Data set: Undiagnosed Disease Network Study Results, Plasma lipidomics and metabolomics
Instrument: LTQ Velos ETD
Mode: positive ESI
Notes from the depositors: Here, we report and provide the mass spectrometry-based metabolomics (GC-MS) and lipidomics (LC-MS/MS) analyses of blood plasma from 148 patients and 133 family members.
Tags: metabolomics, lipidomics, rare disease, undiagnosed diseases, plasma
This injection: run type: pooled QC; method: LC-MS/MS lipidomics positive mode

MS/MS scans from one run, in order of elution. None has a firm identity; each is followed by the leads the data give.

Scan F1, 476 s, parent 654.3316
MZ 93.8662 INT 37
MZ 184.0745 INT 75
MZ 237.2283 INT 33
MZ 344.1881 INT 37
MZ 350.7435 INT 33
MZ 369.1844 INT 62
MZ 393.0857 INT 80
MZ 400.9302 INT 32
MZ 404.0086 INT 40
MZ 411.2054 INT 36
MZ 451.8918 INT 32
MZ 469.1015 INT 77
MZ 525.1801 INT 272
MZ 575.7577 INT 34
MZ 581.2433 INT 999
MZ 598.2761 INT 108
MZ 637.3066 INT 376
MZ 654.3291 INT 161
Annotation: Ion formula probably C33H54NO8P2+.
Annotated peaks: m/z 393.0857 C15H23O8P2+; m/z 525.1801 C25H35O8P2+; m/z 581.2433 C29H43O8P2+ (loss of C4H11N); m/z 637.3066 C33H51O8P2+ (loss of NH3); m/z 654.3291 C33H54NO8P2+ (precursor)
Possible structures for C33H50O8P2 [M+NH4]+ (probability): CC(C)(C)c1ccc(OP2(=O)OCC3(CO2)COP(=O)(Oc2ccc(C(C)(C)C)cc2C(C)(C)C)OC3)c(C(C)(C)C)c1 33%; something else 67%

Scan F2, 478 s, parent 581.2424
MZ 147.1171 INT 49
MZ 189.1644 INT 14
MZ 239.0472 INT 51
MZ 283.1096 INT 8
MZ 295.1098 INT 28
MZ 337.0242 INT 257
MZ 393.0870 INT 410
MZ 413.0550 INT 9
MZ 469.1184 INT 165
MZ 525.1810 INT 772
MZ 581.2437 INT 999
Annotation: Neutral losses: C4H8 to 525.1810. Low-mass fragments fit 147.1171 C11H15+. Tentative formulas, best first: C30H37N4O6S+, score 0.12.

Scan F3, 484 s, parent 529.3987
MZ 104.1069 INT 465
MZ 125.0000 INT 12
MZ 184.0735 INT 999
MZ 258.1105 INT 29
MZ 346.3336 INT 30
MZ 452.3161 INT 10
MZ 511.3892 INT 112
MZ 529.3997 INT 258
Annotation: Neutral losses: H2O to 511.3892. Tentative formulas, best first: C32H53N2O4+, score 0.88; C25H58N2O7P+, score 0.10. If right, neutral C32H52N2O4, [M+H]+. Assuming C32H53N2O4+: assigned ions: 511.3892 C32H51N2O3+, 104.1069 C5H14NO+.

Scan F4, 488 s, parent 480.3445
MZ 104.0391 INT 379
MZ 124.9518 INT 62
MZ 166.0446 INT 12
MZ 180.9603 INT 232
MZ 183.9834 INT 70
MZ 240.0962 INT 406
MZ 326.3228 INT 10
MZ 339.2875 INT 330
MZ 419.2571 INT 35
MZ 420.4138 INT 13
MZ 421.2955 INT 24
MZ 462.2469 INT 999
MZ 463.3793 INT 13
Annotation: Ion formula C24H51NO6P+; adduct and structure open. A better scan would help confirm this. Much of the strong signal is not assigned to this ion.

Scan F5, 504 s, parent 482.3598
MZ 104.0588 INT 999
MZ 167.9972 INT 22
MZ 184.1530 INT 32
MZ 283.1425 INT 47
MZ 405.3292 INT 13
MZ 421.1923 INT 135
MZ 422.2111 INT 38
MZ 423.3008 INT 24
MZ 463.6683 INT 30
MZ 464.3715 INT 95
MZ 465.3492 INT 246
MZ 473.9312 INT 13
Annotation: Ion formula C24H53NO6P+; adduct and structure open. A better scan would help confirm this.

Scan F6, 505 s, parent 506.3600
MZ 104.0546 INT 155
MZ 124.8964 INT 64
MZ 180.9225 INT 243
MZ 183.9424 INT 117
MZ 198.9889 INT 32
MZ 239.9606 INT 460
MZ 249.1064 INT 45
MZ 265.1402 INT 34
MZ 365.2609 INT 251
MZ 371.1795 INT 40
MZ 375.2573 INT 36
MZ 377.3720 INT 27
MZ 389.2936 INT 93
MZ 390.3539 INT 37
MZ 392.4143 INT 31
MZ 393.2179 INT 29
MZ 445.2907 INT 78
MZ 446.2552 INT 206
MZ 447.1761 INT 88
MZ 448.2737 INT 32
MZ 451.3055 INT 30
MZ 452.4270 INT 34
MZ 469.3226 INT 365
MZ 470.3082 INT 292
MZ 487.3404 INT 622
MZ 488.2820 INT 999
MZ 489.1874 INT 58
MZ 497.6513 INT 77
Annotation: Ion formula C26H53NO6P+; adduct and structure open. A better scan would help confirm this. Much of the strong signal is not assigned to this ion.

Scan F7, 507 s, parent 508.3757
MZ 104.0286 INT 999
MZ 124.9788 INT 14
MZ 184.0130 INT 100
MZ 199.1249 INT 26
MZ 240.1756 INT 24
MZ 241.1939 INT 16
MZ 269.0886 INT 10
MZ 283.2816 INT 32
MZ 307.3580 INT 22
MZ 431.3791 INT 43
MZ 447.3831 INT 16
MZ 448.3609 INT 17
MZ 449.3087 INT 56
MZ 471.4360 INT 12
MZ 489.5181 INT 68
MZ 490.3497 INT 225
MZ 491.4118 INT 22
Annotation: Ion formula probably C26H55NO6P+. Much of the strong signal is not assigned to this ion.

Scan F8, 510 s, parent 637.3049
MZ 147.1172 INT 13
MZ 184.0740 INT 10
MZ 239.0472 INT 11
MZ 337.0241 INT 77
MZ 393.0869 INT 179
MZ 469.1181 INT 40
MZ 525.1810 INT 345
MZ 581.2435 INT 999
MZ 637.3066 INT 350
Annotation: Neutral losses: C4H8 to 581.2435. Tentative formulas, best first: C29H49O15+, score 0.78. If right, neutral C29H48O15, [M+H]+. Assuming C29H49O15+: fragments: 581.2435 C25H41O15+, 525.1810 C21H33O15+, 469.1181 C17H25O15+, 393.0869 C11H21O15+, 337.0241 C7H13O15+.

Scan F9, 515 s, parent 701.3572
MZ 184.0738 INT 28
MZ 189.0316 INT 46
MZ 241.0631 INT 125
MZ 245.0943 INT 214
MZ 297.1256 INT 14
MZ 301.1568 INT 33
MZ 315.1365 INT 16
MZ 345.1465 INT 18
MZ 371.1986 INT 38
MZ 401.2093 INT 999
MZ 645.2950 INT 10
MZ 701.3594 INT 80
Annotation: Ion formula probably C35H59O10P2+.
Annotated peaks: m/z 189.0316 C7H10O4P+; m/z 241.0631 C11H14O4P+; m/z 245.0943 C11H18O4P+; m/z 401.2093 C20H34O6P+; m/z 701.3594 C35H59O10P2+ (precursor)

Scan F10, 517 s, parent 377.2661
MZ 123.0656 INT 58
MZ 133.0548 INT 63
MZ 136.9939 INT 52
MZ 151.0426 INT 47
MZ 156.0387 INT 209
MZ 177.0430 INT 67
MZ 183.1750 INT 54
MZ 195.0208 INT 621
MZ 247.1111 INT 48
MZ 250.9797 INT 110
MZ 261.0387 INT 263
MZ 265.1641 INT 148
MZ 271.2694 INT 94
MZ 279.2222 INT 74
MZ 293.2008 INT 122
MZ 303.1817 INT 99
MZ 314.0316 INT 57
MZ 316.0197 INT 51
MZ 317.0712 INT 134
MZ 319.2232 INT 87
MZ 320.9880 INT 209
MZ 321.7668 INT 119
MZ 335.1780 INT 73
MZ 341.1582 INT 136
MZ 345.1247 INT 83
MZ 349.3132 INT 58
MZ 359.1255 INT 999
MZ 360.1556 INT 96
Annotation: Ion formula probably C21H38NaO4+. Another ion of the same compound would help confirm this. Much of the strong signal is not assigned to this ion.

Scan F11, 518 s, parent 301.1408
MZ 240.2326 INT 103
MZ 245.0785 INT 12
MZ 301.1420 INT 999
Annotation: Ion formula probably C16H22NaO4+. A better scan would help confirm this.

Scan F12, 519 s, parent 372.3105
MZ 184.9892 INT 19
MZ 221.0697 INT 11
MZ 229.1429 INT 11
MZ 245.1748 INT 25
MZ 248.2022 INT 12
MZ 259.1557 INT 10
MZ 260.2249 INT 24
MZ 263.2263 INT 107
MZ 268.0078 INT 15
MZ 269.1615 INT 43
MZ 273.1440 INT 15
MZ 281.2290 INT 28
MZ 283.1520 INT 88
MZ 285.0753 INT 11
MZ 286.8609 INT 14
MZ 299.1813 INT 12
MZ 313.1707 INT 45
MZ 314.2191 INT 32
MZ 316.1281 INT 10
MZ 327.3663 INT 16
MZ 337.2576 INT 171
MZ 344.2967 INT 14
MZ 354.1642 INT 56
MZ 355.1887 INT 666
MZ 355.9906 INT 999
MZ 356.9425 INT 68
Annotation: Ion formula probably C21H42NO4+. Much of the strong signal is not assigned to this ion.

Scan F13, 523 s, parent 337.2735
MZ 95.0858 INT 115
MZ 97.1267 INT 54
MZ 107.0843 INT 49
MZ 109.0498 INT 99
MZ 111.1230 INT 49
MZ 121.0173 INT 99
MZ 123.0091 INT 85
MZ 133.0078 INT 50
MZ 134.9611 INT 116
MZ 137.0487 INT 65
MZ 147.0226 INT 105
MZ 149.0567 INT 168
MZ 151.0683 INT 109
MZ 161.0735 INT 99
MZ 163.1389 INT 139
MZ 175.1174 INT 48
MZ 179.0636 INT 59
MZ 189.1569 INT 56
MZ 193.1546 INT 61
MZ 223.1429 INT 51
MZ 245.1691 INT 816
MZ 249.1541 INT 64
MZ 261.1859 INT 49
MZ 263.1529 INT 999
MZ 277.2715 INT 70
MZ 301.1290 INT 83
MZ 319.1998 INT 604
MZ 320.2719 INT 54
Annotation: Ion formula C21H37O3+; adduct and structure open. A better scan would help confirm this. Much of the strong signal is not assigned to this ion.

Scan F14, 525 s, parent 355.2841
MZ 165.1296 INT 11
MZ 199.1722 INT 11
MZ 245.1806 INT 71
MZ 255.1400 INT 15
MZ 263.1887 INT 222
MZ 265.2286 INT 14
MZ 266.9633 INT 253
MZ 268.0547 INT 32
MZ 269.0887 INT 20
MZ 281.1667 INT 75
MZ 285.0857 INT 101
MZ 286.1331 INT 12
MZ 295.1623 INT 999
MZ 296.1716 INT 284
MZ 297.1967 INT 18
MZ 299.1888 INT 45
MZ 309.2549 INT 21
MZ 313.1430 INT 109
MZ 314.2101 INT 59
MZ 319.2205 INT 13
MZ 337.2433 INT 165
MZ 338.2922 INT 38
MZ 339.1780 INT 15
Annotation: Ion formula probably C21H39O4+. A better scan would help confirm this. Much of the strong signal is not assigned to this ion.

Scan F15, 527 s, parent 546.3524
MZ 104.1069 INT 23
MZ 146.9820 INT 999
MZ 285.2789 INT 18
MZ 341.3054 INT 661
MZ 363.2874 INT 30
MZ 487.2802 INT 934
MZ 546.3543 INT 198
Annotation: Likely the lipid LPC 18:0 (C26H54NO7P, [M+Na]+).
Annotated peaks: m/z 146.9820 C2H5NaO4P+; m/z 341.3054 C21H41O3+; m/z 487.2802 C23H45NaO7P+ (loss of C3H9N); m/z 546.3543 C26H54NNaO7P+ (precursor)

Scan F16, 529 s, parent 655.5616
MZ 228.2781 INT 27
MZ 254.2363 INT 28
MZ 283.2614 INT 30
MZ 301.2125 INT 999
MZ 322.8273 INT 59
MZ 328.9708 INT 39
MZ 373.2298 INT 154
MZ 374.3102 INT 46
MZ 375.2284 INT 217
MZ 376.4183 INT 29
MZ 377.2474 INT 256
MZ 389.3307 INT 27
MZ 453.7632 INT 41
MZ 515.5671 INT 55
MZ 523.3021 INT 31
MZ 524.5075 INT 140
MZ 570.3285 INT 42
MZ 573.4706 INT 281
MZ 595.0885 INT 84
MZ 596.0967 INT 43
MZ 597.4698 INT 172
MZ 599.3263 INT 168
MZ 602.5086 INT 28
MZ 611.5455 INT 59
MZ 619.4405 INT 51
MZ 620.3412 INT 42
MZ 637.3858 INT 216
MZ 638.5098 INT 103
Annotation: Ion formula probably C38H75N2O6+. A better scan would help confirm this.

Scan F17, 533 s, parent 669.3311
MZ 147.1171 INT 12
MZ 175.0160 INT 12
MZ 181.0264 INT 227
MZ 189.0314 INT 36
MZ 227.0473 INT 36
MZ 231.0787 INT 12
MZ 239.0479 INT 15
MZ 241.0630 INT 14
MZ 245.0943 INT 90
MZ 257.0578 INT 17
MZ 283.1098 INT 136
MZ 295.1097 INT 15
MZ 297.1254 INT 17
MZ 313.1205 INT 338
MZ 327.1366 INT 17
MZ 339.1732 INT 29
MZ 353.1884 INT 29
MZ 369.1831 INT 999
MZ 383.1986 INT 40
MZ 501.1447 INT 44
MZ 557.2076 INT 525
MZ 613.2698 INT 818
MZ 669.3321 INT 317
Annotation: Neutral losses: C4H8 to 613.2698. Tentative formulas, best first: C34H55O9P2+, score 0.15.

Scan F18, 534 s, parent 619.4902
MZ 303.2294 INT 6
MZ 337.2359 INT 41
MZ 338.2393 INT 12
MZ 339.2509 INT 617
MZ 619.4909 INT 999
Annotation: Ion formula probably C36H68NaO6+. A better scan would help confirm this.
Annotated peaks: m/z 337.2359 C18H34NaO4+; m/z 339.2509 C18H36NaO4+; m/z 619.4909 C36H68NaO6+ (precursor)

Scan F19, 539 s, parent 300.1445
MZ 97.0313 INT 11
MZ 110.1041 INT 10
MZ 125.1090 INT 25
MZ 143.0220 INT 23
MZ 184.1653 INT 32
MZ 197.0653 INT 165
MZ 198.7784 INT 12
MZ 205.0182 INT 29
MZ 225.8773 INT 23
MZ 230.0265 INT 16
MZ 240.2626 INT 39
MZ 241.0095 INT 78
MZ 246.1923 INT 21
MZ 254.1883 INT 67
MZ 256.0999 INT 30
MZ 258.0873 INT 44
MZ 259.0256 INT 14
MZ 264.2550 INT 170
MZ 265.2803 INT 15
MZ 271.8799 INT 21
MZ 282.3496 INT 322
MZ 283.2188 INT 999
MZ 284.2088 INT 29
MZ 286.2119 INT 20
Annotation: Ion formula probably C15H18N5O2+. A better scan would help confirm this. Much of the strong signal is not assigned to this ion.
